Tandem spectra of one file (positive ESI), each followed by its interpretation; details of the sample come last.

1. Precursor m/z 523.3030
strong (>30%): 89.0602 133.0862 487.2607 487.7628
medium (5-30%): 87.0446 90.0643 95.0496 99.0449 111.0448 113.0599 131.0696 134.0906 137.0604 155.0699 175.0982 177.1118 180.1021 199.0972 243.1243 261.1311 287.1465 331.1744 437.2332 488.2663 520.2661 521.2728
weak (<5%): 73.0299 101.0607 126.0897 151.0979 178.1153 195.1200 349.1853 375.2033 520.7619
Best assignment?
Small ions: 133.0862 C6H13O3+, 113.0599 C6H9O2+, 111.0448 C6H7O2+, 99.0449 C5H7O2+, 95.0496 C6H7O+, 89.0602 C4H9O2+, 87.0446 C4H7O2+. Often a marker: 133.0862 (polyethylene glycol unit), 89.0602 (polyethylene glycol unit); isomers are possible. It comes off at 221 s.

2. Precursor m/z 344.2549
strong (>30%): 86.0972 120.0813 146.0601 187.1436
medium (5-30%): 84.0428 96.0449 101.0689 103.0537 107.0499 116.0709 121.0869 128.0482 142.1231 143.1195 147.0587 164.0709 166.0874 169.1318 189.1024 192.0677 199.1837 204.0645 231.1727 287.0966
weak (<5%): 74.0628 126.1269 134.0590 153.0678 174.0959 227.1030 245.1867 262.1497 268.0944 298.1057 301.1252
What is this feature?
Best ion formula, uncertain: C17H34N3O4+. This scan alone may not settle the call. (p = 0.90). It comes off at 177 s.
Chance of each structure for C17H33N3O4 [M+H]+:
Leu-Val-Ile, CCC(C)C(NC(=O)C(NC(=O)C(N)CC(C)C)C(C)C)C(=O)O: 0.10
Val-Ile-Leu, CCC(C)C(NC(=O)C(N)C(C)C)C(=O)NC(CC(C)C)C(=O)O: 0.05
Val-Ile-Ile, CCC(C)C(NC(=O)C(NC(=O)C(N)C(C)C)C(C)CC)C(=O)O: 0.04
CCCC(N)C(=O)NC(C(=O)NC(C(=O)O)C(C)CC)C(C)CC (in silico): 0.03
something else: 0.78
Fragment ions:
245.1867 = C12H25N2O3+
189.1024 = C11H13N2O+
166.0874 = C9H12NO2+
164.0709 = C9H10NO2+
146.0601 = C9H8NO+
142.1231 = C8H16NO+
120.0813 = C8H10N+
116.0709 = C5H10NO2+
107.0499 = C7H7O+
103.0537 = C8H7+
96.0449 = C5H6NO+
86.0972 = C5H12N+

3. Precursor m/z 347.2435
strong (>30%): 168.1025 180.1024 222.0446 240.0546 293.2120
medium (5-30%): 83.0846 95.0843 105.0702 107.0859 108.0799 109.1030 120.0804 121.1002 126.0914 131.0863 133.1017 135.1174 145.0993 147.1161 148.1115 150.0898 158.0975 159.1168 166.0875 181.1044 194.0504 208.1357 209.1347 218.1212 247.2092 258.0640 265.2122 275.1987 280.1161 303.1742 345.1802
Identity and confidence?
The ion is C18H35O6+. This scan alone may not settle the call. Some main peaks are unassigned, so the spectrum may be mixed. It comes off at 270 s.

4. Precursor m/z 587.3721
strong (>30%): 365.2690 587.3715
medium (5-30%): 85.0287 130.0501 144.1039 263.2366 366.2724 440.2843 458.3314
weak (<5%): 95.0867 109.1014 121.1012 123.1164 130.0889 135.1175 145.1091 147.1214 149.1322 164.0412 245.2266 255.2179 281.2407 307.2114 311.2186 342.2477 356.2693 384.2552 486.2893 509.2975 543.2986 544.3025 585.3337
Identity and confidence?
Losses from the precursor: C5H7NO3 to 458.3314. Small ions: 135.1175 C10H15+, 130.0501 C5H8NO3+, 121.1012 C9H13+, 109.1014 C8H13+, 85.0287 C4H5O2+. It comes off at 359 s.

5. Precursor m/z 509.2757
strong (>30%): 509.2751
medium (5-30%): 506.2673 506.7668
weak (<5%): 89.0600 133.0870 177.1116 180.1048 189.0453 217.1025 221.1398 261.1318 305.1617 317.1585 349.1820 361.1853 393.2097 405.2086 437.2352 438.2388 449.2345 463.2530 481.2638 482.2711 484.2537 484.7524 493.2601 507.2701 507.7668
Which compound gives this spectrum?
Small ions: 133.0870 C6H13O3+, 89.0600 C4H9O2+. Often a marker: 133.0870 (polyethylene glycol unit), 89.0600 (polyethylene glycol unit); isomers are possible. It comes off at 225 s.

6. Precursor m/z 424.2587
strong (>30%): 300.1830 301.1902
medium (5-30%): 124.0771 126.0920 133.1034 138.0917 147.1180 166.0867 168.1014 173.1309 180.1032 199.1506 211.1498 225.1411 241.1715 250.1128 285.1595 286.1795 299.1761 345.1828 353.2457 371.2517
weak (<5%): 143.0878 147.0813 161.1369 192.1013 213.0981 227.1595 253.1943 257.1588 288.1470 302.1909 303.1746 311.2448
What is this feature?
Small ions: 147.1180 C11H15+, 138.0917 C8H12NO+, 126.0920 C7H12NO+. It comes off at 265 s.

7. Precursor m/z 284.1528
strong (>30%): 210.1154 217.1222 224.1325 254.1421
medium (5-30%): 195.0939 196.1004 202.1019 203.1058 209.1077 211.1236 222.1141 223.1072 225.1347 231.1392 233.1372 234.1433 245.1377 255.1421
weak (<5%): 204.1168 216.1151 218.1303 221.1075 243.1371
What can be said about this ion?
Losses from the precursor: CH2O to 254.1421, C2H4O2 to 224.1325. It comes off at 425 s.

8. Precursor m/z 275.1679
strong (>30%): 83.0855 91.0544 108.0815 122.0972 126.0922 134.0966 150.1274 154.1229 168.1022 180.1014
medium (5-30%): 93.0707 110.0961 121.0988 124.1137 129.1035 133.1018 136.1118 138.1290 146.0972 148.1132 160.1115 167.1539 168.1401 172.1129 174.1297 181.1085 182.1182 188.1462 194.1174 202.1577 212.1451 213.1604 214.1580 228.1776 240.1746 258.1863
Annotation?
Small ions: 83.0855 C6H11+. It comes off at 186 s.

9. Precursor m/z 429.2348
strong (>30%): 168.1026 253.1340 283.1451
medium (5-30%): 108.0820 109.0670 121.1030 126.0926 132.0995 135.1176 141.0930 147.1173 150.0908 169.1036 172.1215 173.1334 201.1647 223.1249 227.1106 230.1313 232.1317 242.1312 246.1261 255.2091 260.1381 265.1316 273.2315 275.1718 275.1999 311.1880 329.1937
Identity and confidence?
Small ions: 173.1334 C13H17+, 147.1173 C11H15+, 135.1176 C10H15+. It comes off at 376 s.

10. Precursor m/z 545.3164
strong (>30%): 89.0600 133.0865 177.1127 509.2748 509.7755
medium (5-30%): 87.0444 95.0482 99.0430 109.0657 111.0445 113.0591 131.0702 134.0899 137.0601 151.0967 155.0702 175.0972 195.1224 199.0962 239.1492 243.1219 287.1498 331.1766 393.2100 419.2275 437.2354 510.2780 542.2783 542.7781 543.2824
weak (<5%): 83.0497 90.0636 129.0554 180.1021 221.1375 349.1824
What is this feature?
Small ions: 133.0865 C6H13O3+, 111.0445 C6H7O2+, 109.0657 C7H9O+, 89.0600 C4H9O2+, 87.0444 C4H7O2+. Often a marker: 133.0865 (polyethylene glycol unit), 89.0600 (polyethylene glycol unit); isomers are possible. It comes off at 224 s.

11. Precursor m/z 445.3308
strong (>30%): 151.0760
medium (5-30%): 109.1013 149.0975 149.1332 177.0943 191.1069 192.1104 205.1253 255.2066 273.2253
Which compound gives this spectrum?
Likely formula C28H44O4 ([M+H]+, ion C28H45O4+). Likely class: Prenol lipids. (p = 0.86). It comes off at 397 s.
Fragment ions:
191.1069 = C12H15O2+
151.0760 = C9H11O2+
149.1332 = C11H17+
149.0975 = C10H13O+
109.1013 = C8H13+

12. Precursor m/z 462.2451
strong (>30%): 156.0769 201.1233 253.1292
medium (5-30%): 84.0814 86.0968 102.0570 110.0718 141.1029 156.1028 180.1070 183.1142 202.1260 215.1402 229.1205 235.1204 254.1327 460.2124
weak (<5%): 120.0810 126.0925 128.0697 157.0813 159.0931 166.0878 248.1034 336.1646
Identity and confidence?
Small ions: 156.1028 C8H14NO2+, 156.0769 C6H10N3O2+, 141.1029 C7H13N2O+, 110.0718 C5H8N3+, 86.0968 C5H12N+, 84.0814 C5H10N+. Often a marker: 86.0968 (leucine or isoleucine immonium); isomers are possible. It comes off at 194 s.

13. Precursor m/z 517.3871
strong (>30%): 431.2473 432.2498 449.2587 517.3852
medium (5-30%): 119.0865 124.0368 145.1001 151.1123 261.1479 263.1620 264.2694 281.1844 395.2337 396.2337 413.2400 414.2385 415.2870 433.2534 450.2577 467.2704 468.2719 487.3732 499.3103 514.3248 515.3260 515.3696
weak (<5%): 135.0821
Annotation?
Small ions: 151.1123 C10H15O+, 119.0865 C9H11+. It comes off at 350 s.

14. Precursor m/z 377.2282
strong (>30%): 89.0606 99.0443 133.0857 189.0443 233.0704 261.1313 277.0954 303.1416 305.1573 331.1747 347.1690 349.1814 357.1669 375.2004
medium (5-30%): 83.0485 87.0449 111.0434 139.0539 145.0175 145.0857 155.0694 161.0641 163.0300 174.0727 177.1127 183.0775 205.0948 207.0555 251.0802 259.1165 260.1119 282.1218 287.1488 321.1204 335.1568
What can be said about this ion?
Small ions: 99.0443 C5H7O2+, 89.0606 C4H9O2+, 87.0449 C4H7O2+. Often a marker: 89.0606 (polyethylene glycol unit); isomers are possible. It comes off at 210 s.

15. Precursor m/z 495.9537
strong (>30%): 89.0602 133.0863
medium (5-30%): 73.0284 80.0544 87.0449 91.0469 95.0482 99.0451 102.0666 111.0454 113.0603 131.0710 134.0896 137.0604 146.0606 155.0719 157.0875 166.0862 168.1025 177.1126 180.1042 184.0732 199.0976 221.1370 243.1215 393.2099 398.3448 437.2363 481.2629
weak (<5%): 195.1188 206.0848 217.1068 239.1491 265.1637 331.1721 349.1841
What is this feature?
Small ions: 137.0604 C8H9O2+, 133.0863 C6H13O3+, 131.0710 C6H11O3+, 113.0603 C6H9O2+, 102.0666 C3H8N3O+, 99.0451 C5H7O2+, 89.0602 C4H9O2+, 87.0449 C4H7O2+, 73.0284 C3H5O2+. Often a marker: 133.0863 (polyethylene glycol unit), 89.0602 (polyethylene glycol unit); isomers are possible. It comes off at 242 s.

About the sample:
Organism: Homo sapiens
Instrument: maXis
Study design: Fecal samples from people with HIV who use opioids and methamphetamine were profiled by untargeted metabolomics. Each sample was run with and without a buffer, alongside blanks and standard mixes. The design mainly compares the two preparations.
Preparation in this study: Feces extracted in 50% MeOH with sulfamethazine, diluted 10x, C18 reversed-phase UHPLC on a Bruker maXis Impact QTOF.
Treatment: no buffer
Material: feces
Clinical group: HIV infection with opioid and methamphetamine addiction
Method: C18 RP-UHPLC, Bruker maXis Impact
Extract: 50% methanol
Dataset: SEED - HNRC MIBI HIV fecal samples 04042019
Tags: CMI, SEED, HIV, fecal, Human
MassIVE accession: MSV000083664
